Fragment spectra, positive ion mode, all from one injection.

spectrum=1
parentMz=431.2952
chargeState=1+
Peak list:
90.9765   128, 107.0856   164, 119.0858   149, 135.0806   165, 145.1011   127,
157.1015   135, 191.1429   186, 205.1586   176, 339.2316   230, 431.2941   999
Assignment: Tentative formulas, best first: C30H39O2+ (95% of fragment height). Assuming C30H39O2+: main product ions: 339.2316 C23H31O2+, 205.1586 C14H21O+, 191.1429 C13H19O+, 157.1015 C12H13+, 145.1011 C11H13+, 135.0806 C9H11O+, 119.0858 C9H11+, 107.0856 C8H11+. Observed at 5.1 min.

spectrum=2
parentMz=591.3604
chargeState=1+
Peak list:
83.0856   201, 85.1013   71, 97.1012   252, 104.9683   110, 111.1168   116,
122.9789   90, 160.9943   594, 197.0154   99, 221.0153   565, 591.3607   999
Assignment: Small ions: 111.1168 C8H15+, 97.1012 C7H13+, 85.1013 C6H13+, 83.0856 C6H11+. Observed at 5.6 min.

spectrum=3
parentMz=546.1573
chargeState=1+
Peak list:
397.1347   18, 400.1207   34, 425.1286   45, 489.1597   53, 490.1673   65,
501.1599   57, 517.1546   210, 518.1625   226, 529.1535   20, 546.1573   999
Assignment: Tentative formulas, best first: C21H28N3O14+ (100% of fragment height); C24H29NNaO12+ (97% of fragment height); C22H32N3O9S2+ (100% of fragment height). Losses from the precursor: CO to 518.1625. Observed at 5.1 min.

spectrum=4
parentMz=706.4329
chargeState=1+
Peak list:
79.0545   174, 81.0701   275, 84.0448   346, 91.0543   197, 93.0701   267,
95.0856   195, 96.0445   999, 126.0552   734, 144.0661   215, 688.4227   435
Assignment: Tentative formulas, best first: C42H60NO8+ (100% of fragment height). The first would be C42H59NO8 as [M+H]+. Assuming C42H60NO8+: main product ions: 688.4227 C42H58NO7+, 144.0661 C6H10NO3+, 126.0552 C6H8NO2+, 96.0445 C5H6NO+, 95.0856 C7H11+, 93.0701 C7H9+, 91.0543 C7H7+, 84.0448 C4H6NO+, 81.0701 C6H9+, 79.0545 C6H7+. Losses from the precursor: H2O to 688.4227. Observed at 5.0 min.

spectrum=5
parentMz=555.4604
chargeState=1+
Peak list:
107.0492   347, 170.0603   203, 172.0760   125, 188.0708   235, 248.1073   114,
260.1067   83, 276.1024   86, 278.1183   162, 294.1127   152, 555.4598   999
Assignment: Ion formula probably C31H64NaO6+. Another ion of the same compound would help confirm this. Observed at 4.9 min.

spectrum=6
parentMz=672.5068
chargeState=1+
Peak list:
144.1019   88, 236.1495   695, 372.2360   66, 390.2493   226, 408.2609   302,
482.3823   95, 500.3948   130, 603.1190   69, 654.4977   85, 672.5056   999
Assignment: Tentative formulas, best first: C37H70NO9+ (76% of fragment height). The first would be C37H69NO9 as [M+H]+. Assuming C37H70NO9+: assigned ions: 654.4977 C37H68NO8+, 500.3948 C28H54NO6+, 482.3823 C28H52NO5+, 408.2609 C19H38NO8+, 390.2493 C19H36NO7+, 372.2360 C19H34NO6+, 236.1495 C10H22NO5+, 144.1019 C7H14NO2+. Losses from the precursor: H2O to 654.4977. Observed at 5.4 min.

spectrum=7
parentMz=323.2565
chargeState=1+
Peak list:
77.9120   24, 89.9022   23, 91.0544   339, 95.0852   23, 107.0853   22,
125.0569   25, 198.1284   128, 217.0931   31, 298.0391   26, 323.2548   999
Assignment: Small ions: 107.0853 C8H11+, 95.0852 C7H11+, 91.0544 C7H7+. Often a marker: 91.0544 (benzyl or tropylium); isomers are possible. Observed at 5.1 min.

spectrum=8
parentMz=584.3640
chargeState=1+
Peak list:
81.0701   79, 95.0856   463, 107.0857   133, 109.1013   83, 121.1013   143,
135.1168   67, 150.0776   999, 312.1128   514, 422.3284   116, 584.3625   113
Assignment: Small ions: 135.1168 C10H15+, 121.1013 C9H13+, 109.1013 C8H13+, 107.0857 C8H11+, 95.0856 C7H11+, 81.0701 C6H9+. Observed at 5.1 min.

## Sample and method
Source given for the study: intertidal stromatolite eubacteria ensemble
Acquired on: Q Exactive
Preparation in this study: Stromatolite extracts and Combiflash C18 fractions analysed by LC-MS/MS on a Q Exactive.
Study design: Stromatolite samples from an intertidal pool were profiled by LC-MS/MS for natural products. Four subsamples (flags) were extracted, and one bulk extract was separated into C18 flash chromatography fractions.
Run details: setting: intertidal pool; flag: 3; material: stromatolite
Project: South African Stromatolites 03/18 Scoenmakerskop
